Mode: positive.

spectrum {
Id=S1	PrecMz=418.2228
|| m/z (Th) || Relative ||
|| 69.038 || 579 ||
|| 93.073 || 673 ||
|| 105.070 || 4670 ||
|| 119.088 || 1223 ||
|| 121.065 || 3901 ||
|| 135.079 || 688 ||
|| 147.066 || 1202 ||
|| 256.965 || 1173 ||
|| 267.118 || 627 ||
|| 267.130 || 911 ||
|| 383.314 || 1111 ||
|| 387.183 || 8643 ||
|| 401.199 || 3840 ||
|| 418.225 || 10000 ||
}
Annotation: Losses from the precursor: CH5N to 387.183. By mass alone: 121.065 C8H9O+, 105.070 C8H9+. Formula: undetermined. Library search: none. Eluted at 33 s.

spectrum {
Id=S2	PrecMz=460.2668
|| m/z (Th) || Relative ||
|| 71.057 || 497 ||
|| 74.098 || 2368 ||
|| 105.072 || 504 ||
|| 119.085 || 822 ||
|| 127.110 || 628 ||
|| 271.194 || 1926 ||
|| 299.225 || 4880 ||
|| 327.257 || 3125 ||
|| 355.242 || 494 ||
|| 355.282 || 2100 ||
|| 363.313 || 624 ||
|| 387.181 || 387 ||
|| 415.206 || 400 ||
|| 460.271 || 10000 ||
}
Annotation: By mass alone: 119.085 C9H11+, 74.098 C4H12N+. Formula: undetermined. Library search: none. Eluted at 33 s.

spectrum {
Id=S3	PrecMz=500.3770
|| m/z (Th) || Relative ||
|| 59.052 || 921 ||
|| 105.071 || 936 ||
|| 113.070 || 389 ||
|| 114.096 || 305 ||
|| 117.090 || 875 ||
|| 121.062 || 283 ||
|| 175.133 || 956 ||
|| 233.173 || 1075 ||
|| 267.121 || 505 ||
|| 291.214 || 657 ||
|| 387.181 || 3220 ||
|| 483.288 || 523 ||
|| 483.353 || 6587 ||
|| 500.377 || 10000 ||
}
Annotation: Tentatively PPG (8), CC(O)COC(C)COC(C)COC(C)COC(C)COC(C)COC(C)COC(C)CO (C24H50O9, [M+NH4]+). Confidence 0.70. Eluted at 34 s.
Fragment ions: 500.377 precursor; 483.353 C24H51O9+; 233.173 C12H25O4+; 175.133 C9H19O3+; 117.090 C6H13O2+
Ranked candidates for C24H50O9 [M+NH4]+: PPG (8), CC(O)COC(C)COC(C)COC(C)COC(C)COC(C)COC(C)COC(C)CO, p=70%; CC(O)COC(C)COC(C)COC(C)COCC(C)OCC(C)OCC(C)OCC(C)O, p=8%; OCCCOCCCOCCCOCCCOCCCOCCCOCCCOCCCO, p=4%; none of these, p=18%

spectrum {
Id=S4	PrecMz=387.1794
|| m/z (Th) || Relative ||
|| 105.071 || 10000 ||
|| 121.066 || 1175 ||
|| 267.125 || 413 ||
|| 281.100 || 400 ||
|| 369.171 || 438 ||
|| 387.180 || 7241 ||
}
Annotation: Ion formula probably C22H27O6+. A better scan would help confirm this. Eluted at 38 s.

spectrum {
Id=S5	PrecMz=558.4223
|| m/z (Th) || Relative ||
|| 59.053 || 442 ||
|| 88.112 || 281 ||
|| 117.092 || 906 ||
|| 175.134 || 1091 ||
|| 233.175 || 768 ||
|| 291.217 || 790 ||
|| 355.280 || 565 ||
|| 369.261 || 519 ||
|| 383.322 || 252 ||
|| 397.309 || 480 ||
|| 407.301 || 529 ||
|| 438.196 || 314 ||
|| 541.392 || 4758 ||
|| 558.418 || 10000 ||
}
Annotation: Ion formula probably C27H60NO10+. This spectrum alone may not be enough to confirm it. Confidence 0.53. Eluted at 39 s.
Fragment ions: 558.418 precursor; 541.392 C27H57O10+; 291.217 C15H31O5+; 233.175 C12H25O4+; 175.134 C9H19O3+

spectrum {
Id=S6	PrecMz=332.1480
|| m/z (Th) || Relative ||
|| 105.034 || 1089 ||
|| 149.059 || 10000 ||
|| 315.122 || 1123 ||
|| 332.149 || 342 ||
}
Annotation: [M+NH4]+ of C18H18O5, probably Diethylene glycol dibenzoate, O=C(OCCOCCOC(=O)c1ccccc1)c1ccccc1. Confidence 0.87. Eluted at 41 s.
Fragment ions: 332.149 precursor; 315.122 C18H19O5+; 149.059 C9H9O2+; 105.034 C7H5O+ benzoyl
Ranked candidates for C18H18O5 [M+NH4]+: Diethylene glycol dibenzoate, O=C(OCCOCCOC(=O)c1ccccc1)c1ccccc1, p=87%; none of these, p=13%

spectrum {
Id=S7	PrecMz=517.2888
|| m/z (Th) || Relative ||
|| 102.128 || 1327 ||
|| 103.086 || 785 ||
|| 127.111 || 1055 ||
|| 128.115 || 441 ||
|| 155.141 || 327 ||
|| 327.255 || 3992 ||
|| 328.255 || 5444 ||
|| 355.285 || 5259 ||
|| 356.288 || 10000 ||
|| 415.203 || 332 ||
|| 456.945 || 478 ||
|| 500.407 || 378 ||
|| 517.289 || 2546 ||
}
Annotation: By mass alone: 103.086 C4H11N2O+, 102.128 C6H16N+. Formula: undetermined. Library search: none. Eluted at 42 s.

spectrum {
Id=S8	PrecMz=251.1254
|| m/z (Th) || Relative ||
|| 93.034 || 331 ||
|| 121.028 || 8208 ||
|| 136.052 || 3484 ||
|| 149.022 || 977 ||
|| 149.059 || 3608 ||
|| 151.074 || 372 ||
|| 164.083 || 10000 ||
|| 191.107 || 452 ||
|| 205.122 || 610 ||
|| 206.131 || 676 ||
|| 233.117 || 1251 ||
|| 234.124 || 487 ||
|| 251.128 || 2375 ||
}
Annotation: Ion C14H19O4+, likely [M+H]+ of C14H18O4; structure open. Confidence 0.88. Eluted at 52 s.
Fragment ions: 251.128 precursor; 233.117 C14H17O3+; 205.122 C13H17O2+; 191.107 C12H15O2+; 164.083 C10H12O2+•; 149.059 C9H9O2+; 149.022 C8H5O3+; 136.052 C8H8O2+•; 121.028 C7H5O2+

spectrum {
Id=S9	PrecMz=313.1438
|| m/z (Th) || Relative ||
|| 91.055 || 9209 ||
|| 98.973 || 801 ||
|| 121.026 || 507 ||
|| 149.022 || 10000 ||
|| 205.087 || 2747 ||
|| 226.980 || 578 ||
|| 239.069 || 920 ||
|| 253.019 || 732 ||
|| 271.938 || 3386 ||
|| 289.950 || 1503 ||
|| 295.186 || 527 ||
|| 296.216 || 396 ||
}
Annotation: Ion formula probably C19H21O4+. A better scan would help confirm this. Eluted at 54 s.

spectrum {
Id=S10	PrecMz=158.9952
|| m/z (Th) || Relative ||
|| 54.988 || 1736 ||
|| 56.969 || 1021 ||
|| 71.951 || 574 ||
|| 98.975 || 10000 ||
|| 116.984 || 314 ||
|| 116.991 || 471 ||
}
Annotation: Reads as inorganic or metal-containing ion. Confidence 0.80. Eluted at 56 s.

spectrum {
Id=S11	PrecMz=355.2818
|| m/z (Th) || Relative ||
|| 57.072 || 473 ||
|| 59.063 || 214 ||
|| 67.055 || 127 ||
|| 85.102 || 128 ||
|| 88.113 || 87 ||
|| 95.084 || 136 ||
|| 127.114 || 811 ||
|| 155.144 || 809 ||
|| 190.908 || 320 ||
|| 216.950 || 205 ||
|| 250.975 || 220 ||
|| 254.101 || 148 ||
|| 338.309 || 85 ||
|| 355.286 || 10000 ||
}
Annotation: Ion formula probably C21H39O4+. A better scan would help confirm this. Eluted at 57 s.

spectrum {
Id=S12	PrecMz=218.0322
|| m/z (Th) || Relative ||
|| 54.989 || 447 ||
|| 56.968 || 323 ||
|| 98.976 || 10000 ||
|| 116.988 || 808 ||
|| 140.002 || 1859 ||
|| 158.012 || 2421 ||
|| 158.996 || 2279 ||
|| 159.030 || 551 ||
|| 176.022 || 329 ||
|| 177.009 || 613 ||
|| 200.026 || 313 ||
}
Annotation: Likely calcium adduct ion: CaC6H12NO5+. Confidence 0.62. Eluted at 58 s.

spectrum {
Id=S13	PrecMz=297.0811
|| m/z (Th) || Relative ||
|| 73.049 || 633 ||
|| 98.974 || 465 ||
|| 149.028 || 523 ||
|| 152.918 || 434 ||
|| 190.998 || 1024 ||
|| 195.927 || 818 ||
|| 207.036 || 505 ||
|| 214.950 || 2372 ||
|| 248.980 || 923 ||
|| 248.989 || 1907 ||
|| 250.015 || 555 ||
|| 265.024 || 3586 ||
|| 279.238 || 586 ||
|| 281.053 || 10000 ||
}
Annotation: Reads as siloxane background ion. Confidence 0.95. Eluted at 59 s.

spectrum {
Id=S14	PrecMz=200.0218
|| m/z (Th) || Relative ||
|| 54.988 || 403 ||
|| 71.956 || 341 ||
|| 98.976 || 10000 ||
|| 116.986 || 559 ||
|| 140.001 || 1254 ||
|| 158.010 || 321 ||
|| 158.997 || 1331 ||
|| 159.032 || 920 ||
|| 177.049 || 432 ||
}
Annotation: Likely calcium adduct ion: CaC6H10NO4+. Confidence 0.80. Eluted at 61 s.

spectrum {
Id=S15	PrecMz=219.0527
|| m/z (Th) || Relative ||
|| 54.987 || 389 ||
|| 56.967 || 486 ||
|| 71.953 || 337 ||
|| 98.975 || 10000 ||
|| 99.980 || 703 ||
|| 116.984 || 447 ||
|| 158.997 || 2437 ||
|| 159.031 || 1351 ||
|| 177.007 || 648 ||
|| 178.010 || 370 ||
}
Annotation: Reads as metal adduct ion. Confidence 0.60. Eluted at 61 s.

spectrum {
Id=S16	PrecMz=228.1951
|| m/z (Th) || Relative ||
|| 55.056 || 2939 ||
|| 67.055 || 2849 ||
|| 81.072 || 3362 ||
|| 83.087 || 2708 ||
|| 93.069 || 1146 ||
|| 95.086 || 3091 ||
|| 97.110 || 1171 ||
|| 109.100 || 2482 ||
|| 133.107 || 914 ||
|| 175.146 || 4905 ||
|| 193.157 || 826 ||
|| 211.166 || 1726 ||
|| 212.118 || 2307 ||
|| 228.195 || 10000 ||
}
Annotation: Composition C13H26NO2+; not identified further. A better scan would help confirm this. Eluted at 61 s.

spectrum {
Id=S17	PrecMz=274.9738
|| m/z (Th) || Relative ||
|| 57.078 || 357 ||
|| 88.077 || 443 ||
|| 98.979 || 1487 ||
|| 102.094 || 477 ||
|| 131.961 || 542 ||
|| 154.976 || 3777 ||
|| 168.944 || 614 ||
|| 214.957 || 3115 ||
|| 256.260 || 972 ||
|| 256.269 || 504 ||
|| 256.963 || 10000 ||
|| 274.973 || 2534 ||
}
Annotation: Reads as inorganic or metal-containing ion. Confidence 0.80. Eluted at 62 s.

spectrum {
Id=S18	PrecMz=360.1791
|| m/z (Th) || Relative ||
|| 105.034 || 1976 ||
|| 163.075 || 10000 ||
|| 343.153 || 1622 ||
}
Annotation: [M+NH4]+ of C20H22O5; a weak lead is Di(propylene glycol) dibenzoate, CC(COCC(C)OC(=O)c1ccccc1)OC(=O)c1ccccc1 or something close to it. Confidence 0.64. Eluted at 62 s.
Fragment ions: 343.153 C20H23O5+; 163.075 C10H11O2+; 105.034 C7H5O+
Ranked candidates for C20H22O5 [M+NH4]+: Di(propylene glycol) dibenzoate, CC(COCC(C)OC(=O)c1ccccc1)OC(=O)c1ccccc1, p=29%; 2-(2-benzoyloxypropoxy)propyl benzoate, CC(COC(=O)c1ccccc1)OCC(C)OC(=O)c1ccccc1, p=10%; 2-(1-benzoyloxypropan-2-yloxy)propyl benzoate, CC(COC(=O)c1ccccc1)OC(C)COC(=O)c1ccccc1, p=8%; 3-(3-benzoyloxypropoxy)propyl benzoate, O=C(OCCCOCCCOC(=O)c1ccccc1)c1ccccc1, p=7%; none of these, p=46%

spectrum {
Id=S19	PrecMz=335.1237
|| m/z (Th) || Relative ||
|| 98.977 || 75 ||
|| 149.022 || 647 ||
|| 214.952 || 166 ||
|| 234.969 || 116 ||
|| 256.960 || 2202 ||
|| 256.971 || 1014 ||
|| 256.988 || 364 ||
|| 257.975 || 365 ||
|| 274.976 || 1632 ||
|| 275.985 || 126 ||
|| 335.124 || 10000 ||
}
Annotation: Ion formula probably C19H20NaO4+. Eluted at 64 s.

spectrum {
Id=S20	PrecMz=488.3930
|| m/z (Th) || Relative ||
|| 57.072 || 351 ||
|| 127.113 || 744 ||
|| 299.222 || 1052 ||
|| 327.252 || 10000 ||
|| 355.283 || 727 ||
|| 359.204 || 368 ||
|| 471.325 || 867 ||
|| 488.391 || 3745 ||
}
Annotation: Ion formula probably C27H54NO6+. Eluted at 64 s.
Fragment ions: 488.391 precursor; 355.283 C21H39O4+; 327.252 C19H35O4+; 299.222 C17H31O4+; 127.113 C8H15O+

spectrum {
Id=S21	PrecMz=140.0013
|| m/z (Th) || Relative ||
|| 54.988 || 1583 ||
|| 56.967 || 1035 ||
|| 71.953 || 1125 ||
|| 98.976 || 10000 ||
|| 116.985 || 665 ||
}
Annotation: Reads as inorganic or metal-containing ion. Confidence 0.80. Eluted at 66 s.

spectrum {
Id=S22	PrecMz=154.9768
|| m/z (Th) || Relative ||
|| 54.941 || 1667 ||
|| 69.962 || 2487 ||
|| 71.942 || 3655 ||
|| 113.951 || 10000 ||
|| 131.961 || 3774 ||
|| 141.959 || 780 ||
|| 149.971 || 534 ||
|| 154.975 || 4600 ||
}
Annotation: Reads as inorganic or metal-containing ion. Confidence 0.80. Eluted at 66 s.

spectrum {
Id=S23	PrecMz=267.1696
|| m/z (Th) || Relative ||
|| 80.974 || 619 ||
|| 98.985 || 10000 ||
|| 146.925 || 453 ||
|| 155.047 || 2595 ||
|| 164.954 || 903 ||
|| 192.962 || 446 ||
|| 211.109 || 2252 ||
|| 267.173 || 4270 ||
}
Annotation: [M+H]+ of C12H27O4P, probably Tributyl phosphate, CCCCOP(=O)(OCCCC)OCCCC. Confidence 0.78. Eluted at 69 s.
Fragment ions: 267.173 precursor; 211.109 C8H20O4P+; 155.047 C4H12O4P+; 98.985 H4O4P+; 80.974 H2O3P+
Ranked candidates for C12H27O4P [M+H]+: Tributyl phosphate, CCCCOP(=O)(OCCCC)OCCCC, p=78%; Triisobutyl phosphate, CC(C)COP(=O)(OCC(C)C)OCC(C)C, p=6%; none of these, p=16%

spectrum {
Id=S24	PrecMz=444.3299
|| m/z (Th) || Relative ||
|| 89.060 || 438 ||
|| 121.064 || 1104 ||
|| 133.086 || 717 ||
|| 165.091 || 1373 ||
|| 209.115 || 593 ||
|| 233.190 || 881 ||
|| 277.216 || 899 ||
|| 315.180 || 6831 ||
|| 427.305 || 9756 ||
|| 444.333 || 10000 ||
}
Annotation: [M+NH4]+ of C24H42O6, probably CC(C)(C)CC(C)(C)c1ccc(OCCOCCOCCOCCOCCO)cc1. Likely class: Benzene and substituted derivatives. Confidence 0.74. Eluted at 70 s.
Fragment ions: 444.333 precursor; 427.305 C24H43O6+; 315.180 C16H27O6+; 233.190 C16H25O+; 165.091 C10H13O2+; 121.064 C8H9O+
Ranked candidates for C24H42O6 [M+NH4]+: CC(C)(C)CC(C)(C)c1ccc(OCCOCCOCCOCCOCCO)cc1, p=74%; CCCCCC(C)(C)c1ccc(OCCOCCOCCOCCOCCO)cc1, p=5%; none of these, p=21%

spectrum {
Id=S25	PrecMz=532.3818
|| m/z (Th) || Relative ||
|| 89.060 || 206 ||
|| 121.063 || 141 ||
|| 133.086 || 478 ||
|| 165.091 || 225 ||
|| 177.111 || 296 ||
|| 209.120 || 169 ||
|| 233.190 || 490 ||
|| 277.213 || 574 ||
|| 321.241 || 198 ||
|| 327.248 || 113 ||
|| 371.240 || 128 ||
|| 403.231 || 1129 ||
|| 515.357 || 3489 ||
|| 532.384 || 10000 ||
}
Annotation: [M+NH4]+ of C28H50O8, probably CC(C)(C)CC(C)(C)c1ccc(OCCOCCOCCOCCOCCOCCOCCO)cc1. Confidence 0.75. Eluted at 70 s.
Fragment ions: 532.384 precursor; 515.357 C28H51O8+; 403.231 C20H35O8+; 233.190 C16H25O+; 165.091 C10H13O2+
Ranked candidates for C28H50O8 [M+NH4]+: CC(C)(C)CC(C)(C)c1ccc(OCCOCCOCCOCCOCCOCCOCCO)cc1, p=75%; CCCCCC(C)(C)c1ccc(OCCOCCOCCOCCOCCOCCOCCO)cc1, p=4%; none of these, p=21%

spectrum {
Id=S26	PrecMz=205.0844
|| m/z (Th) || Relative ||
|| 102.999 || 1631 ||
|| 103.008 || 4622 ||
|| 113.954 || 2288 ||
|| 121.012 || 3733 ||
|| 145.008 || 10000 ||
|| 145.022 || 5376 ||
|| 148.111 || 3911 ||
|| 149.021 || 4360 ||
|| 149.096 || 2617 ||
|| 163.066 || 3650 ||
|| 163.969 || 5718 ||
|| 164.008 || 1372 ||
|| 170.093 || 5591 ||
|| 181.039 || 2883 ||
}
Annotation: Ion formula probably C12H13O3+. This spectrum alone may not be enough to confirm it. Some main peaks are unassigned, so the spectrum may be mixed. Eluted at 74 s.

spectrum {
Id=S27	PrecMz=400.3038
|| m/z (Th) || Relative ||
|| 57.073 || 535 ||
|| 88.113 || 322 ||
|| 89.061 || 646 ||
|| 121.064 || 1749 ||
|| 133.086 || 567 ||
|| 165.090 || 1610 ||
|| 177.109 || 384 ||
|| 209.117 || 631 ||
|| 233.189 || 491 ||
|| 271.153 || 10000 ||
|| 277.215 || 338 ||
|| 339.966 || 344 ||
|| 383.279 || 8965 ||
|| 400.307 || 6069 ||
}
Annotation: Tentatively Triton X-45(n=4), CC(C)(C)CC(C)(C)c1ccc(OCCOCCOCCOCCO)cc1 (C22H38O5, [M+NH4]+). Likely class: Benzene and substituted derivatives. Confidence 0.69. Eluted at 75 s.
Fragment ions: 400.307 precursor; 383.279 C22H39O5+; 271.153 C14H23O5+; 209.117 C12H17O3+; 165.090 C10H13O2+; 121.064 C8H9O+
Ranked candidates for C22H38O5 [M+NH4]+: Triton X-45(n=4), CC(C)(C)CC(C)(C)c1ccc(OCCOCCOCCOCCO)cc1, p=69%; CCCCCC(C)(C)c1ccc(OCCOCCOCCOCCO)cc1, p=3%; none of these, p=28%

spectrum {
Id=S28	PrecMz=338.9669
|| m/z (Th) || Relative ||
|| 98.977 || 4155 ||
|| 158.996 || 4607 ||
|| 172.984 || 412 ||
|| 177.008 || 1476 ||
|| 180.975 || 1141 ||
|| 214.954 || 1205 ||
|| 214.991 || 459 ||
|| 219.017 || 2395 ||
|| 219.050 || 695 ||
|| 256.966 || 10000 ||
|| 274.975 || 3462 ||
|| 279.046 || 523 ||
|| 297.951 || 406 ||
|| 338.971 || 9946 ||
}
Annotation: Reads as inorganic or metal-containing ion. Confidence 0.80. Eluted at 77 s.

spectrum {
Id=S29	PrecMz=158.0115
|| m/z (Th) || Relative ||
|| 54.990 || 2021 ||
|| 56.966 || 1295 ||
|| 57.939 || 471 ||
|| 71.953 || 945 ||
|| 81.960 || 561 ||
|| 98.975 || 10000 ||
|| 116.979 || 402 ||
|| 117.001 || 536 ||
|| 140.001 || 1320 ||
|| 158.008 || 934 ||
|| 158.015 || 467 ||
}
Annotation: Reads as inorganic or metal-containing ion. Confidence 0.80. Eluted at 79 s.

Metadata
Method: positive mode
Run type: standard
Material: lipid standards
Title: Metabolomics Workbench ST000699 - GNPS - Human vitreous amino acid & lipid analysis
MassIVE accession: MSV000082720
